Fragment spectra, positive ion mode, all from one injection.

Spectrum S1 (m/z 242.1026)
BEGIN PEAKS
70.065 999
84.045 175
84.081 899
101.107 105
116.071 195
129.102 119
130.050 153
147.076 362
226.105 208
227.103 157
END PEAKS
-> Ion formula probably C11H16NO5+. Elutes at 20 s.
Fragment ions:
130.050 C5H8NO3+
116.071 C5H10NO2+
84.081 C5H10N+
84.045 C4H6NO+
70.065 C4H8N+

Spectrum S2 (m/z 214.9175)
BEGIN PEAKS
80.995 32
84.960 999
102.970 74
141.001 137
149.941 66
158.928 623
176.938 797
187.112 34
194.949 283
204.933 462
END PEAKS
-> Reads as inorganic or metal-containing ion. Elutes at 11 s.

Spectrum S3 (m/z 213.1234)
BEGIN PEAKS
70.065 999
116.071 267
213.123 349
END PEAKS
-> [M+H]+ of C10H16N2O3; probably Pro-Pro, O=C(O)C1CCCN1C(=O)C1CCCN1 or a near isomer. Elutes at 21 s.
Fragment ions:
213.123 C10H17N2O3+ precursor
116.071 C5H10NO2+
70.065 C4H8N+
Ranked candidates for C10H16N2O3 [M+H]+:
Pro-Pro, O=C(O)C1CCCN1C(=O)C1CCCN1: 74%
not listed: 26%

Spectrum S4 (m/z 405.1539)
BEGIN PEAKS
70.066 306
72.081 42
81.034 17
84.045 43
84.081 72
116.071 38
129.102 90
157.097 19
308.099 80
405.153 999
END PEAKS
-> Ion formula probably C17H26KN4O5+. Elutes at 25 s.
Fragment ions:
405.153 C17H26KN4O5+ precursor
157.097 C7H13N2O2+
129.102 C6H13N2O+
116.071 C5H10NO2+
84.081 C5H10N+
84.045 C4H6NO+
81.034 C5H5O+
72.081 C4H10N+
70.066 C4H8N+

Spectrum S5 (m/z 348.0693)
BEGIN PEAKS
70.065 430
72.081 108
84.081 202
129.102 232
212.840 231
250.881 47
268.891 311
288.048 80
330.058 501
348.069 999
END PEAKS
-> Ion formula probably C10H15N5O7P+. This scan alone may not settle the call. Elutes at 19 s.

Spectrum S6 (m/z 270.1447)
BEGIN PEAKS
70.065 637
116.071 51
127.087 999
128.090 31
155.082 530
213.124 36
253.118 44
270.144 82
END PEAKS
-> [M+H]+ of C12H19N3O4; probably Gly-Pro-Pro, NCC(=O)N1CCCC1C(=O)N1CCCC1C(=O)O or a near isomer. Class: Polypeptides. Elutes at 23 s.
Fragment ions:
270.144 C12H20N3O4+ precursor
253.118 C12H17N2O4+
155.082 C7H11N2O2+
127.087 C6H11N2O+
116.071 C5H10NO2+
70.065 C4H8N+
Ranked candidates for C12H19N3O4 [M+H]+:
Gly-Pro-Pro, NCC(=O)N1CCCC1C(=O)N1CCCC1C(=O)O: 80%
not listed: 20%

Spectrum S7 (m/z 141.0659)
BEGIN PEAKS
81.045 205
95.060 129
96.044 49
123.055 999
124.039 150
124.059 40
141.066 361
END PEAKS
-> [M+H]+ of C6H8N2O2; best candidate, uncertain: imidazole propionate, O=C(O)CCc1c[nH]cn1. Class: Azoles. Elutes at 18 s.
Fragment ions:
141.066 C6H9N2O2+ precursor
124.039 C6H6NO2+
123.055 C6H7N2O+
96.044 C5H6NO+
95.060 C5H7N2+
81.045 C4H5N2+
Ranked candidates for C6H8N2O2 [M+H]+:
imidazole propionate, O=C(O)CCc1c[nH]cn1: 52%
2-(1,2-dihydropyrazin-2-yl)acetic acid, O=C(O)CC1C=NC=CN1: 5%
not listed: 43%

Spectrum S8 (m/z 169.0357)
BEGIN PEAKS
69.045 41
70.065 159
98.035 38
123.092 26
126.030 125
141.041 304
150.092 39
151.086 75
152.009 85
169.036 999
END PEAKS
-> [M+H]+ of C5H4N4O3; best candidate, uncertain: Uric acid, O=c1[nH]c(=O)c2[nH]c(O)nc2[nH]1. Class: Imidazopyrimidines. Elutes at 21 s.
Fragment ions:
169.036 C5H5N4O3+ precursor
141.041 C4H5N4O2+
126.030 C4H4N3O2+
98.035 C3H4N3O+
69.045 C3H5N2+
Ranked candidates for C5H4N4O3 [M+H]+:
Uric acid, O=c1[nH]c(=O)c2[nH]c(O)nc2[nH]1: 58%
2,4-dihydro-1H-pyrazolo[4,3-d]pyrimidine-3,5,7-trione, O=c1[nH]c(=O)c2[nH][nH]c(=O)c2[nH]1: 4%
not listed: 38%

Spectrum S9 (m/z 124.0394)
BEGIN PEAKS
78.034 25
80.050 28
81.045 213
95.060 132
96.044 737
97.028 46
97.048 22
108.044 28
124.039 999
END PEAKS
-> Ion C6H6NO2+, likely [M+H]+ of C6H5NO2; structure open. Elutes at 18 s.
Fragment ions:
124.039 C6H6NO2+ precursor
97.028 C5H5O2+
96.044 C5H6NO+
Ranked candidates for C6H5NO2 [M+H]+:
5-iminocyclohex-3-ene-1,2-dione, N=C1C=CC(=O)C(=O)C1: 6%
6-iminocyclohex-3-ene-1,2-dione, N=C1CC=CC(=O)C1=O: 6%
not listed: 88%

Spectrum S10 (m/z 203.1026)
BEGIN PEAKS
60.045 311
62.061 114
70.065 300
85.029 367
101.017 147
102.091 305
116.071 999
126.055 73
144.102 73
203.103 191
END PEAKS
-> Tentatively Ser-Pro, NC(CO)C(=O)N1CCCC1C(=O)O or a related isomer (C8H14N2O4, [M+H]+). Class: Carboxylic acids and derivatives. Elutes at 20 s.
Fragment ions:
203.103 C8H15N2O4+ precursor
144.102 C7H14NO2+
126.055 C6H8NO2+
116.071 C5H10NO2+
102.091 C5H12NO+
85.029 C4H5O2+
70.065 C4H8N+
62.061 C2H8NO+
60.045 C2H6NO+
Ranked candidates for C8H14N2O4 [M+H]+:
Ser-Pro, NC(CO)C(=O)N1CCCC1C(=O)O: 61%
not listed: 39%

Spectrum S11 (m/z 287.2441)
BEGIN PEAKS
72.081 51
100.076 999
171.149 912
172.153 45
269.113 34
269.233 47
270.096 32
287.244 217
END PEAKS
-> Likely N1,N12-Diacetylspermine, CC(=O)NCCCNCCCCNCCCNC(C)=O (C14H30N4O2, [M+H]+). Class: Carboximidic acids and derivatives. Elutes at 18 s.
Fragment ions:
287.244 C14H31N4O2+ precursor
269.233 C14H29N4O+
171.149 C9H19N2O+ from *CCCCNCCCNC(C)=O
100.076 C5H10NO+ from *CCCNC(C)=O
72.081 C4H10N+
Ranked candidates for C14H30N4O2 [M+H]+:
N1,N12-Diacetylspermine, CC(=O)NCCCNCCCCNCCCNC(C)=O: 73%
not listed: 27%

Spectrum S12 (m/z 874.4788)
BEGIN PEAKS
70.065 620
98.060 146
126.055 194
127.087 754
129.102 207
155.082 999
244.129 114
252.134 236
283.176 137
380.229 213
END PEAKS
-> Ion C40H64N11O11+, likely [M+H]+ of C40H63N11O11; structure open. Class: Polypeptides. Elutes at 28 s.
Fragment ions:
252.134 C12H18N3O3+
244.129 C10H18N3O4+
155.082 C7H11N2O2+
129.102 C6H13N2O+
127.087 C6H11N2O+
126.055 C6H8NO2+
98.060 C5H8NO+
70.065 C4H8N+
Ranked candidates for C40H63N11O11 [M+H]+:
NCCCCC(NC(=O)CNC(=O)C1CCCN1C(=O)C1CCCN1C(=O)C1CCCN1C(=O)C1CCCN1C(=O)CN)C(=O)N1CCCC1C(=O)NC(CCC(N)=O)C(=O)O (in silico): 14%
not listed: 86%

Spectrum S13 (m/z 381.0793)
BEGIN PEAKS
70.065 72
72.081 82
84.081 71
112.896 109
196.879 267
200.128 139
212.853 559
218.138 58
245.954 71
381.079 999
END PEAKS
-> Reads as inorganic or metal-containing ion. Elutes at 16 s.

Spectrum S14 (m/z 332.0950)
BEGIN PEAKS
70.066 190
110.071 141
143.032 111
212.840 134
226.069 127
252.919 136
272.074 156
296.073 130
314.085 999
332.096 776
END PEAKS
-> Tentatively CC(=O)NC1CC(O)(C(=O)O)OC(C(O)C(O)CO)C1O or a related isomer (C11H19NO9, [M+Na]+). Elutes at 19 s.
Fragment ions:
332.096 C11H19NNaO9+ precursor
314.085 C11H17NNaO8+
272.074 C9H15NNaO7+
226.069 C8H13NNaO5+
143.032 C4H8NaO4+
70.066 C4H8N+
Ranked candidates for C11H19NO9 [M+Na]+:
N-acetylneuraminate, CC(=O)NC1C(O)CC(O)(C(=O)O)OC1C(O)C(O)CO: 28%
CC(=O)NC(O)(CC(=O)C(=O)O)CC(O)C(O)C(O)CO: 8%
CC(=O)N(O)C1C(O)CC(O)(C(=O)O)OC1CC(O)CO: 7%
CC(=O)NC1CC(O)(C(=O)O)OC(C(O)C(O)CO)C1O: 7%
not listed: 50%

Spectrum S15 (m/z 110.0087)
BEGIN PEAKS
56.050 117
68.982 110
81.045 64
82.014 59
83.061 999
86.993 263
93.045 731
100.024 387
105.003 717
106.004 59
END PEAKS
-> Probably not a sample metabolite as such: magnesium adduct ion, MgC3H4NO2+. Elutes at 13 s.

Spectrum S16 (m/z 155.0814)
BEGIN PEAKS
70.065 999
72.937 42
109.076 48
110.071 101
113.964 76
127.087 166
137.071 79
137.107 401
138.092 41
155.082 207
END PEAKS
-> Tentatively Cyclo-prolylglycine, O=C1NCC(=O)N2CCCC12 or a related isomer (C7H10N2O2, [M+H]+). Elutes at 25 s.
Fragment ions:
155.082 C7H11N2O2+ precursor
137.071 C7H9N2O+
127.087 C6H11N2O+
109.076 C6H9N2+
70.065 C4H8N+
Ranked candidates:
Cyclo-prolylglycine, O=C1NCC(=O)N2CCCC12 as [M+H]+: 61%
Glycyl-L-proline, NCC(=O)N1CCCC1C(=O)O as [M+H-H2O]+: 4%
not listed: 35%

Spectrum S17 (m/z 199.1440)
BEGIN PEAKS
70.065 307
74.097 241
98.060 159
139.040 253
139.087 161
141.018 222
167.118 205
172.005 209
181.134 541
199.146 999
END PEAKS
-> Precursor loses H2O to 181.134, CH4O to 167.118. By mass alone: 167.118 C9H15N2O+, 139.087 C7H11N2O+, 98.060 C5H8NO+, 74.097 C4H12N+, 70.065 C4H8N+. Elutes at 32 s.

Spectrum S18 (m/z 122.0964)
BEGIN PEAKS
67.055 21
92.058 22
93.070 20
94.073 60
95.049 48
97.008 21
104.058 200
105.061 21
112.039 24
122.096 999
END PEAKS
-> Ion formula probably C8H12N+. Elutes at 28 s.

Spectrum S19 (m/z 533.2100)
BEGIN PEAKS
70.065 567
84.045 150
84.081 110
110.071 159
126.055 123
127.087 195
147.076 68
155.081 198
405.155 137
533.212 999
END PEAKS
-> By mass alone: 147.076 C5H11N2O3+, 127.087 C6H11N2O+, 126.055 C6H8NO2+, 110.071 C5H8N3+, 84.081 C5H10N+, 84.045 C4H6NO+, 70.065 C4H8N+. Formula candidates: C21H33N4O12+ (score 0.10, explains 87%); C22H37N4O7S2+ (score 0.09, explains 93%). Elutes at 26 s.

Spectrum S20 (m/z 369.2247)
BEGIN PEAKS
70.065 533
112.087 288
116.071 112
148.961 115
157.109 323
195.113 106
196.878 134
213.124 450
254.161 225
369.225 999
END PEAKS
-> [M+H]+ of C16H28N6O4; probably H-arg-pro-pro-oh sulfate salt, NC(N)=NCCCC(N)C(=O)N1CCCC1C(=O)N1CCCC1C(=O)O or a near isomer. Class: Polypeptides. Elutes at 17 s.
Fragment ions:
369.225 C16H29N6O4+ precursor
254.161 C11H20N5O2+
213.124 C10H17N2O3+
195.113 C10H15N2O2+
157.109 C6H13N4O+
116.071 C5H10NO2+
112.087 C5H10N3+
70.065 C4H8N+
Ranked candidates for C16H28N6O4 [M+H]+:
H-arg-pro-pro-oh sulfate salt, NC(N)=NCCCC(N)C(=O)N1CCCC1C(=O)N1CCCC1C(=O)O: 75%
not listed: 25%

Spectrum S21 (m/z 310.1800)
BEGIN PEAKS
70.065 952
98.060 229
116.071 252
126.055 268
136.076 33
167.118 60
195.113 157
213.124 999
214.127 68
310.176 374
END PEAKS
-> By mass alone: 126.055 C6H8NO2+, 116.071 C5H10NO2+, 98.060 C5H8NO+, 70.065 C4H8N+. Formula candidates: C12H28N3O4S+ (score 0.14, explains 93%). Elutes at 23 s.

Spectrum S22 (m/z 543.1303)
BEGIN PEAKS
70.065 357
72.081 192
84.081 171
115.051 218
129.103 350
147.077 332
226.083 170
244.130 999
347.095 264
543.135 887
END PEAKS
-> By mass alone: 147.077 C5H11N2O3+, 129.103 C6H13N2O+, 115.051 C4H7N2O2+, 84.081 C5H10N+, 72.081 C4H10N+, 70.065 C4H8N+. Elutes at 19 s.

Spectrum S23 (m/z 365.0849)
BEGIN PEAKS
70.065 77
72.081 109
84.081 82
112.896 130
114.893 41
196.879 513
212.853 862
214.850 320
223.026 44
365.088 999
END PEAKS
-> By mass alone: 84.081 C5H10N+, 72.081 C4H10N+, 70.065 C4H8N+. Elutes at 16 s.

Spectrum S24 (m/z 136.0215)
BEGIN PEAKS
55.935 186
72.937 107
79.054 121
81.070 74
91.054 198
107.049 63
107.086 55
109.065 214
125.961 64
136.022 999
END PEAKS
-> Not annotated. Elutes at 11 s.

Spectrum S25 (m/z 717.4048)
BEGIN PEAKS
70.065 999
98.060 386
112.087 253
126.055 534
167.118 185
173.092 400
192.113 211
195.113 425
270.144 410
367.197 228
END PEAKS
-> By mass alone: 173.092 C7H13N2O3+, 167.118 C9H15N2O+, 126.055 C6H8NO2+, 112.087 C5H10N3+, 98.060 C5H8NO+, 70.065 C4H8N+. Elutes at 30 s.

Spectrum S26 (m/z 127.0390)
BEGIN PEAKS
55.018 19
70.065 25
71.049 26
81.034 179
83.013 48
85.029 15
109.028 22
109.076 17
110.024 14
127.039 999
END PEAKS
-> Precursor loses H2O to 109.028, CH2O2 to 81.034. By mass alone: 109.028 C6H5O2+, 85.029 C4H5O2+, 83.013 C4H3O2+, 81.034 C5H5O+, 71.049 C4H7O+, 55.018 C3H3O+. Elutes at 22 s.

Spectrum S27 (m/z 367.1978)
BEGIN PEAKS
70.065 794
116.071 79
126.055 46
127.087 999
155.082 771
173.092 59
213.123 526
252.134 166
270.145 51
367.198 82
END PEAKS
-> Tentatively NCC(=O)N1CCCC1C(=O)N1CCCC1C(=O)N1CCCC1C(=O)O or a related isomer (C17H26N4O5, [M+H]+). Class: Polypeptides. Elutes at 22 s.
Fragment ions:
367.198 C17H27N4O5+ precursor
270.145 C12H20N3O4+
252.134 C12H18N3O3+
213.123 C10H17N2O3+
173.092 C7H13N2O3+
155.082 C7H11N2O2+
127.087 C6H11N2O+
126.055 C6H8NO2+
116.071 C5H10NO2+
70.065 C4H8N+
Ranked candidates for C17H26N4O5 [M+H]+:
NCC(=O)N1CCCC1C(=O)N1CCCC1C(=O)N1CCCC1C(=O)O: 65%
not listed: 35%

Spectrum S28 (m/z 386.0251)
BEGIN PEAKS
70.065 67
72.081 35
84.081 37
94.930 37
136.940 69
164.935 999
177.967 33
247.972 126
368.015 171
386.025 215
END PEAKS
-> Reads as inorganic or metal-containing ion. Elutes at 18 s.

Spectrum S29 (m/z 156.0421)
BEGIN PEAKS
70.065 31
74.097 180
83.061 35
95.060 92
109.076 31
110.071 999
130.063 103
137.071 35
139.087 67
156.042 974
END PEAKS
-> Reads as inorganic or metal-containing ion. This scan alone may not settle the call. Elutes at 15 s.

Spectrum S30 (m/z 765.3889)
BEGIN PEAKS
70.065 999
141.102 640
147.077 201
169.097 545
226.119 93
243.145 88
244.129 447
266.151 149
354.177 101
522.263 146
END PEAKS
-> Ion C33H53N10O11+, likely [M+H]+ of C33H52N10O11; structure open. Elutes at 30 s.
Fragment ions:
522.263 C18H36N9O9+
266.151 C13H20N3O3+
244.129 C10H18N3O4+
243.145 C10H19N4O3+
226.119 C10H16N3O3+
169.097 C8H13N2O2+
147.077 C5H11N2O3+
141.102 C7H13N2O+
70.065 C4H8N+
Ranked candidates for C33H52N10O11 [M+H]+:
CC(N)C(=O)N1CCCC1C(=O)N1CCCC1C(=O)NC(C)C(=O)NCC(=O)NC(CCC(N)=O)C(=O)N1CCCC1C(=O)NC(CCC(N)=O)C(=O)O (in silico): 11%
not listed: 89%

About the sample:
Organism or sample type: Homo sapiens
Instrument: Q Exactive
Study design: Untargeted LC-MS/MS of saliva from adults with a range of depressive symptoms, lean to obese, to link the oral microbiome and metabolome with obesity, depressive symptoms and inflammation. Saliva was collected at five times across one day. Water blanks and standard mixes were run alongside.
This injection: time: 16:00 h; extract: 80% methanol; material: saliva
Project: SEED - Saliva Dataset
